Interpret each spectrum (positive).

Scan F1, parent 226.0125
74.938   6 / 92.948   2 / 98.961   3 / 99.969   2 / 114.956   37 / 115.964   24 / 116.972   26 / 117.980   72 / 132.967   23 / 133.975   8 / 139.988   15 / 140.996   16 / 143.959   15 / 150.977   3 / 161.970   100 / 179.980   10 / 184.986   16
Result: Likely inorganic or metal-containing ion. (p = 0.80). Elutes at 406 s.

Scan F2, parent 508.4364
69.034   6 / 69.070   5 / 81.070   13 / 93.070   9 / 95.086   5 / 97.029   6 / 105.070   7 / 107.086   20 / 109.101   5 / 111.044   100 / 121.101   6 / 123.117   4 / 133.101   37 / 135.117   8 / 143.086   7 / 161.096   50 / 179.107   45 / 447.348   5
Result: Ion C31H58NO4+, likely [M+NH4]+ of C31H54O4; structure open. (p = 0.84). Elutes at 406 s.
Fragment ions: 179.107 = C11H15O2+; 161.096 = C11H13O+; 143.086 = C11H11+; 135.117 = C10H15+; 111.044 = C6H7O2+; 109.101 = C8H13+; 107.086 = C8H11+; 105.070 = C8H9+; 97.029 = C5H5O2+; 95.086 = C7H11+; 93.070 = C7H9+; 81.070 = C6H9+; 69.070 = C5H9+; 69.034 = C4H5O+

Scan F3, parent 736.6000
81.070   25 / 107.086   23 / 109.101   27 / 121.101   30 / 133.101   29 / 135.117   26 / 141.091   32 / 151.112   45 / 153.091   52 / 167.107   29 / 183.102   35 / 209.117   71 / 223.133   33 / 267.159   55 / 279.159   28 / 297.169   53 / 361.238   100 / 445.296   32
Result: Low-mass fragments fit 135.117 C10H15+, 109.101 C8H13+, 107.086 C8H11+, 81.070 C6H9+. Candidate ion formulas, none certain: C44H83NO5P+ 0.24. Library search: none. Elutes at 409 s.

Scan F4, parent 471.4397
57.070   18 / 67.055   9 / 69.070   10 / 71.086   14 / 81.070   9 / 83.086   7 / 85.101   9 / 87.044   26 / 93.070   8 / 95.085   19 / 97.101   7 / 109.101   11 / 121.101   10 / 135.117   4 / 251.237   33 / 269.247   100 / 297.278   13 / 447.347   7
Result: Candidate ion formulas, none certain: C29H59O4+ 0.85. If right, neutral C29H58O4, [M+H]+. Assuming C29H59O4+: peaks explained: 297.278 C19H37O2+, 269.247 C17H33O2+, 251.237 C17H31O+, 135.117 C10H15+, 109.101 C8H13+, 97.101 C7H13+, 95.085 C7H11+, 93.070 C7H9+, 87.044 C4H7O2+, 85.101 C6H13+, 83.086 C6H11+, 81.070 C6H9+, 71.086 C5H11+, 69.070 C5H9+, 67.055 C5H7+, 57.070 C4H9+. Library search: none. Elutes at 408 s.

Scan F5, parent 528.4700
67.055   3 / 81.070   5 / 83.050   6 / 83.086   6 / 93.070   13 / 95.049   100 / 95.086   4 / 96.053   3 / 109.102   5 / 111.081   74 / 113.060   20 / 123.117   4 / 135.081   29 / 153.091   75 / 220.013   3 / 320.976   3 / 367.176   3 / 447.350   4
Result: Low-mass fragments fit 135.081 C9H11O+, 93.070 C7H9+, 83.086 C6H11+, 83.050 C5H7O+, 81.070 C6H9+. No confident formula. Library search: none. Elutes at 406 s.

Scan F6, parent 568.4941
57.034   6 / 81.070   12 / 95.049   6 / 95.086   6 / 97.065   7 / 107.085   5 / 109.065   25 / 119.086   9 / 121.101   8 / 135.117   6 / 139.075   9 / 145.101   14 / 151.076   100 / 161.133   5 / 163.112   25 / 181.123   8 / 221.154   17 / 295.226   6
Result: Candidate ion formulas, none certain: C34H66NO5+ 0.88. If right, neutral C34H62O5, [M+NH4]+. Assuming C34H66NO5+: peaks explained: 295.226 C18H31O3+, 221.154 C14H21O2+, 181.123 C11H17O2+, 163.112 C11H15O+, 161.133 C12H17+, 151.076 C9H11O2+, 145.101 C11H13+, 139.075 C8H11O2+, 135.117 C10H15+, 119.086 C9H11+, 109.065 C7H9O+, 107.085 C8H11+, 97.065 C6H9O+, 95.086 C7H11+, 95.049 C6H7O+, 81.070 C6H9+, 57.034 C3H5O+. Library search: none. Elutes at 409 s.

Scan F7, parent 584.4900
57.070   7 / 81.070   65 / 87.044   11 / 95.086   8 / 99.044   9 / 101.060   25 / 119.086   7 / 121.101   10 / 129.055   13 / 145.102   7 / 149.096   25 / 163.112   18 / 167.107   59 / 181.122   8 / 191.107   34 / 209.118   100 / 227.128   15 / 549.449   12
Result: Candidate ion formulas, none certain: C34H66NO6+ 0.81. If right, neutral C34H62O6, [M+NH4]+. Assuming C34H66NO6+: assigned ions: 227.128 C12H19O4+, 209.118 C12H17O3+, 191.107 C12H15O2+, 181.122 C11H17O2+, 167.107 C10H15O2+, 163.112 C11H15O+, 149.096 C10H13O+, 145.102 C11H13+, 129.055 C6H9O3+, 119.086 C9H11+, 101.060 C5H9O2+, 99.044 C5H7O2+, 95.086 C7H11+, 87.044 C4H7O2+, 81.070 C6H9+, 57.070 C4H9+. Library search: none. Elutes at 407 s.

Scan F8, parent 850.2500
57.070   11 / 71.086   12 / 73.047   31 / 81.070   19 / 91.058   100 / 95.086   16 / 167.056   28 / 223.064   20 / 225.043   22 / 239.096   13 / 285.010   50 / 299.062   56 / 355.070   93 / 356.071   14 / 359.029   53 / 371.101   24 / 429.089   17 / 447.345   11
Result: Likely siloxane background ion. (p = 0.95). Elutes at 406 s.

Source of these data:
Organism or sample type: Homo sapiens
Acquired on: Q Exactive
Study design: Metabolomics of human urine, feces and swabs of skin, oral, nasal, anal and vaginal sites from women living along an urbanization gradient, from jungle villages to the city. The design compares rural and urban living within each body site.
Clinical group: healthy
Material: nasal cavity
Method: C18 positive ESI, Q Exactive
Extract: ethanol-water (9:1)
Study: Amerindians UrbanizationGradient
Tags: feces, urine, skin, urban
